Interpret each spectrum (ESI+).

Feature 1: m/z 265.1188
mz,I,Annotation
69.0342,35,C4H5O+
81.0706,39,C6H9+
85.0653,36,C5H9O+
93.0705,54,C7H9+
95.0861,37,C7H11+
98.9759,100,
99.0446,58,C5H7O2+
105.0701,37,C8H9+
109.0653,40,C7H9O+
110.9757,38,
116.9861,47,
119.0861,42,C9H11+
128.9860,36,
135.0806,33,C9H11O+
144.9815,33,
158.9964,32,
170.9965,43,
247.1330,47,
-> Composition C13H17N2O4+; not identified further. This scan alone may not settle the call. RT = 0.5 min

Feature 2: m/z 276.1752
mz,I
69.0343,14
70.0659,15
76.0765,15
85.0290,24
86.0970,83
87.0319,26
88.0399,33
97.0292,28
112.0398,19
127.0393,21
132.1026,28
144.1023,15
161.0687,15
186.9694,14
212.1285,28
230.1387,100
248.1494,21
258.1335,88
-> Likely inorganic or metal-containing ion. This scan alone may not settle the call. RT = 0.5 min

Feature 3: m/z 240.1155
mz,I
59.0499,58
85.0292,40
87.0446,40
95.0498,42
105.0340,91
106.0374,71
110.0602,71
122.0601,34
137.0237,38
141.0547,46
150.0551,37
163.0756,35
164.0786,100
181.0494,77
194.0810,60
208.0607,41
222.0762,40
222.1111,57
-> Low-mass fragments fit 95.0498 C6H7O+, 59.0499 C3H7O+. No confident formula. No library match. RT = 0.5 min

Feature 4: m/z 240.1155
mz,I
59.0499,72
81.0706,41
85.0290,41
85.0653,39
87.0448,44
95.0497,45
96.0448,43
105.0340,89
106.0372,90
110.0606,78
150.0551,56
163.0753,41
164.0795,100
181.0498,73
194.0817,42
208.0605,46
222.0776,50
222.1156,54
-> Likely metal adduct ion. This scan alone may not settle the call. RT = 0.5 min

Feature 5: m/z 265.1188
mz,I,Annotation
67.0549,34,C5H7+
81.0704,35,C6H9+
85.0653,31,C5H9O+
93.0704,54,C7H9+
95.0496,36,C6H7O+
95.0861,46,C7H11+
98.9759,100,
99.0445,43,C5H7O2+
105.0704,31,C8H9+
107.0860,31,C8H11+
109.0650,47,C7H9O+
110.9758,33,
128.9862,34,
135.0805,36,C9H11O+
158.9964,36,
170.9965,43,
205.1218,31,
247.1326,59,
-> Composition C13H17N2O4+; not identified further. This scan alone may not settle the call. RT = 0.5 min

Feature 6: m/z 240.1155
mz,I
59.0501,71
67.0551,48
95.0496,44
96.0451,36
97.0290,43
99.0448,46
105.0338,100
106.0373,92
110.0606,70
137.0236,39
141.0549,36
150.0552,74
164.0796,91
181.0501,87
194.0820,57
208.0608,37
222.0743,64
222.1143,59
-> Likely metal adduct ion. This scan alone may not settle the call. RT = 0.5 min

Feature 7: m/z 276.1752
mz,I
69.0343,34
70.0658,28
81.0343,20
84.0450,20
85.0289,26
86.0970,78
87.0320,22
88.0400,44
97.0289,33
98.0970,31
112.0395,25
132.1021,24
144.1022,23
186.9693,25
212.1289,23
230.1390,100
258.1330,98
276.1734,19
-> Likely inorganic or metal-containing ion. This scan alone may not settle the call. RT = 0.5 min

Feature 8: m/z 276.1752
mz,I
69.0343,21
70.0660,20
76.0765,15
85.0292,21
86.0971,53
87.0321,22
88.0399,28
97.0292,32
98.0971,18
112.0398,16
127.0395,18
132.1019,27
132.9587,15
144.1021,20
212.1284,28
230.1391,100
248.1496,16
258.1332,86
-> Likely inorganic or metal-containing ion. This scan alone may not settle the call. RT = 0.5 min

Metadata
Source given for the study: chemicals
MS platform: Q Exactive Plus
Dose: 0.01 uM
Time: 45 min
Material: hydroxybupropion
Setting: Metal surface
Data set: Swabbing Project Massive Documents data
